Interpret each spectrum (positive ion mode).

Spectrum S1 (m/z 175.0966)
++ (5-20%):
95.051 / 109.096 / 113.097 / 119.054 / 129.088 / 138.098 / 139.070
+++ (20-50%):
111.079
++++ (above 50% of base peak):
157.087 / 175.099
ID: Precursor loses H2O to 157.087. Tentative formulas, best first: C8H15O4+, score 0.91. Top candidate: [M+H]+ of C8H14O4. If C8H15O4+: peaks explained: 157.087 C8H13O3+, 113.097 C7H13O+, 111.079 C7H11O+. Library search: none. Retention 160 s.

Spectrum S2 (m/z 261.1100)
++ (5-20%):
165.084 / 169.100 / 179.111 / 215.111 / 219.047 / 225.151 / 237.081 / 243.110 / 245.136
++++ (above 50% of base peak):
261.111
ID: Ion formula probably C13H18NaO4+. This ion alone may not settle the call. Retention 159 s.

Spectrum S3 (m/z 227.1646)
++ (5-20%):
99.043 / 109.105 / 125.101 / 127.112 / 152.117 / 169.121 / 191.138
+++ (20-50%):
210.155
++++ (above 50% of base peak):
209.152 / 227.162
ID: Ion formula probably C13H23O3+. Retention 180 s.
Assigned peaks: 99.043 C5H7O2+ | 127.112 C8H15O+ | 169.121 C10H17O2+ loss of C3H6O | 209.152 C13H21O2+ loss of H2O | 227.162 precursor

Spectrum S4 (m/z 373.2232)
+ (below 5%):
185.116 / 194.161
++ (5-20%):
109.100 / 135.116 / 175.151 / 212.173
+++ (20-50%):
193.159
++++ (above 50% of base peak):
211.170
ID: [M+H]+ of C19H32O7; a weak lead is CC1=C(CCC(C)OC2OC(CO)C(O)C(O)C2O)C(C)(C)CC(=O)C1 or something close to it. Retention 186 s.
Assigned peaks: 109.100 C8H13+ | 135.116 C10H15+ | 185.116 C10H17O3+ | 193.159 C13H21O+ | 211.170 C13H23O2+
Chance of each structure for C19H32O7 [M+H]+: 0.56 CC1=C(CCC(C)OC2OC(CO)C(O)C(O)C2O)C(C)(C)CC(=O)C1 | 0.44 something else

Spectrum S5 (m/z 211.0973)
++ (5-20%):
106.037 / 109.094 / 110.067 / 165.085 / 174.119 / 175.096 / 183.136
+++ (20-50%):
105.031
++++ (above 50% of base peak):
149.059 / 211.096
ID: [M+H]+ of C11H14O4; best candidate, uncertain: 2-(2-Hydroxyethoxy)ethyl benzoate, O=C(OCCOCCO)c1ccccc1. Retention 181 s.
Assigned peaks: 149.059 C9H9O2+ loss of C2H6O2 | 211.096 precursor
Chance of each structure for C11H14O4 [M+H]+: 0.60 2-(2-Hydroxyethoxy)ethyl benzoate, O=C(OCCOCCO)c1ccccc1 | 0.40 something else

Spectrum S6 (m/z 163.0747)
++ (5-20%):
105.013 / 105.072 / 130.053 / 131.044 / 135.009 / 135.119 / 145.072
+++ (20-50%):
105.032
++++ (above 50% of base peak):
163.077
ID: Likely formula C10H10O2 ([M+H]+, ion C10H11O2+). Retention 165 s.

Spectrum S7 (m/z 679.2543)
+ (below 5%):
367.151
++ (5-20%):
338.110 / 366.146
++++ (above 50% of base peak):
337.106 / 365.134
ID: Tentative formulas, best first: C33H43O15+, score 0.36; C31H44NaO15+, score 0.09. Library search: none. Retention 166 s.

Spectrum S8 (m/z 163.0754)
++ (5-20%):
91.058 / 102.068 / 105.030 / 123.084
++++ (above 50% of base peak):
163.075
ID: Ion formula probably C10H11O2+. Retention 169 s.

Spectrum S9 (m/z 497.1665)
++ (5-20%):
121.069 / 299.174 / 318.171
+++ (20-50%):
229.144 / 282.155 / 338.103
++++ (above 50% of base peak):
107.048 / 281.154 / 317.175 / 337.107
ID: Ion formula probably C23H29O12+. This scan alone may not settle the call. Retention 189 s.
Assigned peaks: 107.048 C7H7O+ | 229.144 C12H21O4+ | 281.154 C19H21O2+ | 317.175 C19H25O4+ | 337.107 C20H17O5+
Chance of each structure for C23H28O12 [M+H]+: 0.22 COc1cc(C(=O)OCC2OC(Oc3cc(OC)c(OC)c(OC)c3)C(O)C(O)C2O)ccc1O | 0.78 something else

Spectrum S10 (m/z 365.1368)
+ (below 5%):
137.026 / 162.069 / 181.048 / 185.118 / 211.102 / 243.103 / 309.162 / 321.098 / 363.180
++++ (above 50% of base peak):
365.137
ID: Ion formula probably C20H22NaO5+. This ion alone may not settle the call. Retention 187 s.

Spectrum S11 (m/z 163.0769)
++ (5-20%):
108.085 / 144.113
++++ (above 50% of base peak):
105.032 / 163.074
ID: Ion formula probably C10H11O2+. This scan alone may not settle the call. Retention 166 s.
Assigned peaks: 105.032 C7H5O+ loss of C3H6O | 163.074 precursor
Chance of each structure: 0.27 Allyl benzoate, C=CCOC(=O)c1ccccc1 as [M+H]+ | 0.08 Benzoylacetone, CC(=O)CC(=O)c1ccccc1 as [M+H]+ | 0.04 3-hydroxypropyl benzoate, O=C(OCCCO)c1ccccc1 as [M+H-H2O]+ | 0.61 something else

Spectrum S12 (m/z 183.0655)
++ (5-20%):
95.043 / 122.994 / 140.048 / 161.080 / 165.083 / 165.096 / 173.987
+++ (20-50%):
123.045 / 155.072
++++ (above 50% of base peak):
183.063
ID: Precursor loses CO to 155.072, C2H4O2 to 123.045. No formula scored well. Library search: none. Retention 160 s.

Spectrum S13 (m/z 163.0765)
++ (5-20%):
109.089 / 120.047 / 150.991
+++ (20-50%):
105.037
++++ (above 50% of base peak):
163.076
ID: The ion is C10H11O2+. This scan alone may not settle the call. Retention 171 s.

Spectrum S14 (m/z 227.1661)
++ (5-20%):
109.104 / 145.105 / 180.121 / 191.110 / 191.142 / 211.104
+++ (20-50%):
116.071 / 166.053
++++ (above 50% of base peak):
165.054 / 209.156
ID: The ion is C13H23O3+. This scan alone may not settle the call. Retention 168 s.

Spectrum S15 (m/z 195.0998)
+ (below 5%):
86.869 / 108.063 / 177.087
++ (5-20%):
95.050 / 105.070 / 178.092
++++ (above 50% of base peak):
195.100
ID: Likely formula C9H16O3 ([M+Na]+, ion C9H16NaO3+). This ion alone may not settle the call. Retention 200 s.
Assigned peaks: 95.050 C6H7O+ | 105.070 C8H9+ loss of CH7NaO3 | 177.087 C9H14NaO2+ loss of H2O | 195.100 precursor

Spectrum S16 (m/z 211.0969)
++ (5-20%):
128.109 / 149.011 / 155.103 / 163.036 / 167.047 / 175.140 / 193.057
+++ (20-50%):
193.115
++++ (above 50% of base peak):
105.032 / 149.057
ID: The ion is C11H15O4+. This scan alone may not settle the call. Much of the strong signal is not assigned to this ion. Retention 167 s.

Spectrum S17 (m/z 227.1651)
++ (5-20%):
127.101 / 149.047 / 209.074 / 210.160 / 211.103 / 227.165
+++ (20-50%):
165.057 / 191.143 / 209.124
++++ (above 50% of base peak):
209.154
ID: Ion formula probably C13H23O3+. Retention 162 s.
Assigned peaks: 191.143 C13H19O+ loss of 2 H2O | 209.154 C13H21O2+ loss of H2O | 227.165 precursor

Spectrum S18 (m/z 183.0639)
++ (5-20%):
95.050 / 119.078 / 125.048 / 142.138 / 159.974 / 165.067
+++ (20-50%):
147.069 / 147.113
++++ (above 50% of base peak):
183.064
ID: The ion is C9H11O4+. This scan alone may not settle the call. Retention 166 s.

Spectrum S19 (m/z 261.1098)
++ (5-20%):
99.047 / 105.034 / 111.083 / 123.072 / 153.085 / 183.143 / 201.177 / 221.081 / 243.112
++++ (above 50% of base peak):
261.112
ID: Ion formula probably C13H18NaO4+. This ion alone may not settle the call. Retention 194 s.

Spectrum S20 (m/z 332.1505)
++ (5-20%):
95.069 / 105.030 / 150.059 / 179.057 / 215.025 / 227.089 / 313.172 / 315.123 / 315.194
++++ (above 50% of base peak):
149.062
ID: The ion is C18H22NO5+. This scan alone may not settle the call. Retention 194 s.
Assigned peaks: 149.062 C9H9O2+ | 315.123 C18H19O5+ loss of NH3
Chance of each structure for C18H18O5 [M+NH4]+: 0.30 Diethylene glycol dibenzoate, O=C(OCCOCCOC(=O)c1ccccc1)c1ccccc1 | 0.70 something else

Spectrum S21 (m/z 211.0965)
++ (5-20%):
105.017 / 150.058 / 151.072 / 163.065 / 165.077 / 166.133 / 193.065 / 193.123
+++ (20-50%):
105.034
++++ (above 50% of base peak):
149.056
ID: Ion formula probably C11H15O4+. Much of the strong signal is not assigned to this ion. Retention 163 s.

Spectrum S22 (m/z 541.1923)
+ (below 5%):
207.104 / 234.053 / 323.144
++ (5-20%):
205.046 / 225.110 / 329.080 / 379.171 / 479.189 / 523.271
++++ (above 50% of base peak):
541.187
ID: Ion formula probably C23H34NaO13+. This spectrum alone may not be enough to confirm it. Retention 164 s.
Assigned peaks: 205.046 C9H10NaO4+ | 207.104 C12H15O3+ | 323.144 C15H24NaO6+ | 379.171 C18H28NaO7+ | 479.189 C22H32NaO10+ loss of CH2O3 | 541.187 precursor
Chance of each structure for C23H34O13 [M+Na]+: 0.12 COc1cc(CCCO)cc(OC)c1OC1OC(COC(=O)CC(C)(O)CC(=O)O)C(O)C(O)C1O (in silico) | 0.88 something else

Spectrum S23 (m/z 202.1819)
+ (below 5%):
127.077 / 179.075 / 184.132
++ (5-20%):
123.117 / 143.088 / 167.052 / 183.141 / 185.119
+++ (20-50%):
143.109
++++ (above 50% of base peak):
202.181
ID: The ion is C11H24NO2+. This scan alone may not settle the call. Retention 163 s.

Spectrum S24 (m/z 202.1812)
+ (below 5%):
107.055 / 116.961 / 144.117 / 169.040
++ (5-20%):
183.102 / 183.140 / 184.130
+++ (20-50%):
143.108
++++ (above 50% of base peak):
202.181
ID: The ion is C11H24NO2+. This scan alone may not settle the call. Retention 166 s.

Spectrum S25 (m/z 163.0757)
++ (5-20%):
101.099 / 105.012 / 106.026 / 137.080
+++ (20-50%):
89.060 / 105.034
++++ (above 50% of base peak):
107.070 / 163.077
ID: Ion formula probably C10H11O2+. Retention 174 s.

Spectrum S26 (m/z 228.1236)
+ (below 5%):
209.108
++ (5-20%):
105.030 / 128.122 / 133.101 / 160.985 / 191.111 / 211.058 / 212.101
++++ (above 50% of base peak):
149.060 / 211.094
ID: [M+NH4]+ of C11H14O4, probably 2-(2-Hydroxyethoxy)ethyl benzoate, O=C(OCCOCCO)c1ccccc1. This scan alone may not settle the call. Retention 199 s.
Assigned peaks: 133.101 C10H13+ loss of CH5NO4 | 149.060 C9H9O2+ (*CCOC(=O)c1ccccc1) | 211.094 C11H15O4+ loss of NH3
Chance of each structure for C11H14O4 [M+NH4]+: 0.70 2-(2-Hydroxyethoxy)ethyl benzoate, O=C(OCCOCCO)c1ccccc1 | 0.30 something else

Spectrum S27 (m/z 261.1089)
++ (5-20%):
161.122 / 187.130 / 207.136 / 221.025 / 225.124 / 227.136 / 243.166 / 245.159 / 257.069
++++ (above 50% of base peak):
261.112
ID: Ion formula probably C13H18NaO4+. This ion alone may not settle the call. Retention 202 s.

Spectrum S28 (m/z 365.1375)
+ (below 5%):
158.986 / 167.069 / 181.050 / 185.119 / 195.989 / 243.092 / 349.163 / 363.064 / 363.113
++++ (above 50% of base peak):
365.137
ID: Ion formula probably C20H22NaO5+. This ion alone may not settle the call. Retention 183 s.

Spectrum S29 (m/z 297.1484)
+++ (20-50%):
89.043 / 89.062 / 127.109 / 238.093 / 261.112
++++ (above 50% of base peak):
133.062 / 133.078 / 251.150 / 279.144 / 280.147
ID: Ion formula probably C19H21O3+. This scan alone may not settle the call. Much of the strong signal is not assigned to this ion. Retention 176 s.

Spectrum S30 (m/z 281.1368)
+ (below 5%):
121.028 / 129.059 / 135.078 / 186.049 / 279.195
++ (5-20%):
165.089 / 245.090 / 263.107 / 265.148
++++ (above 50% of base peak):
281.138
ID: Precursor loses C6H10O4 to 135.078. No formula scored well. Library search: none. Retention 167 s.

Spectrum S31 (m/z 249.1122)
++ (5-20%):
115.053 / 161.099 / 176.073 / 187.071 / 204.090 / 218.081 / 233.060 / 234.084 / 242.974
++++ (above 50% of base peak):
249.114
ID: The ion is C14H17O4+. This scan alone may not settle the call. Retention 174 s.

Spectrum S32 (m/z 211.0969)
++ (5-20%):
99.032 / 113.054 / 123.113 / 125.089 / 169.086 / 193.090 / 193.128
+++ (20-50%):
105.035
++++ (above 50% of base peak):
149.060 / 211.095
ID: [M+H]+ of C11H14O4, probably 2-(2-Hydroxyethoxy)ethyl benzoate, O=C(OCCOCCO)c1ccccc1. This scan alone may not settle the call. Retention 191 s.
Assigned peaks: 105.035 C7H5O+ benzoyl | 149.060 C9H9O2+ (*CCOC(=O)c1ccccc1) | 169.086 C9H13O3+ loss of C2H2O | 211.095 precursor
Chance of each structure for C11H14O4 [M+H]+: 0.74 2-(2-Hydroxyethoxy)ethyl benzoate, O=C(OCCOCCO)c1ccccc1 | 0.26 something else

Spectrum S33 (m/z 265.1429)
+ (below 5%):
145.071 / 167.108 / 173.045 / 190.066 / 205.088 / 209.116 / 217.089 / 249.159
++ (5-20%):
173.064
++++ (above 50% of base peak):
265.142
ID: Ion formula probably C15H21O4+. Retention 188 s.

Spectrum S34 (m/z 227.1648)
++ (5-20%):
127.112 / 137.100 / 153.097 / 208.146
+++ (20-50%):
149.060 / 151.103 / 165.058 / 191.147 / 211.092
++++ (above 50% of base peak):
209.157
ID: Ion formula probably C13H23O3+. This scan alone may not settle the call. Retention 169 s.

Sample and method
Organism or sample type: Homo sapiens
Acquired on: maXis
Study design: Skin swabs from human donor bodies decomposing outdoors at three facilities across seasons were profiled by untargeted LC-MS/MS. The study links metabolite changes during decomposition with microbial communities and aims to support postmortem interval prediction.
Sample metadata: treatment: decomposition of donor body outdoors; method: reverse phase C18, positive ESI, maXis II; material: skin swab; clinical group: deceased; extract: 80% methanol
Project: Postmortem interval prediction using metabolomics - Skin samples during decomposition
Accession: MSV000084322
